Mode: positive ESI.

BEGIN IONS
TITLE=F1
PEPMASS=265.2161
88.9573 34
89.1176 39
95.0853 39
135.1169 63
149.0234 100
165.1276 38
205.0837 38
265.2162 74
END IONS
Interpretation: Ion formula probably C17H29O2+. This scan alone may not settle the call. It comes off at 2.0 min. Collision energy 30.

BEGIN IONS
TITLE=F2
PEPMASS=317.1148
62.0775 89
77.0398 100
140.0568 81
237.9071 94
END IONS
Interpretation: The ion is C16H22KO4+. Another ion of the same compound would help confirm this. Much of the strong signal is not assigned to this ion. It comes off at 2.0 min. Collision energy 30.

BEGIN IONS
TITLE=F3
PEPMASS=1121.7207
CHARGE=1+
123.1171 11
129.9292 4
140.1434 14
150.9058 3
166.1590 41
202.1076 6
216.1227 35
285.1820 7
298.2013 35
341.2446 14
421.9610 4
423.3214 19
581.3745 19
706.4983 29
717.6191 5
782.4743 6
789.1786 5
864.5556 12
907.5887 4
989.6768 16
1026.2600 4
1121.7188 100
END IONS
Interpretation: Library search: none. Formula: undetermined. Precursor loses C5H8O4 to 989.6768. By mass alone: 166.1590 C11H20N+, 140.1434 C9H18N+. It comes off at 2.0 min. Collision energy 30.

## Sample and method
Instrument: Thermo Orbitrap ID-X Tribrid
Study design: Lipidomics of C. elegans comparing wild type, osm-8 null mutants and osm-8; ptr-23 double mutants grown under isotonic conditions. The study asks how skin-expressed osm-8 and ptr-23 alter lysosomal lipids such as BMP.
Method: positive mode lipidomics, C18
Run type: pooled QC
Run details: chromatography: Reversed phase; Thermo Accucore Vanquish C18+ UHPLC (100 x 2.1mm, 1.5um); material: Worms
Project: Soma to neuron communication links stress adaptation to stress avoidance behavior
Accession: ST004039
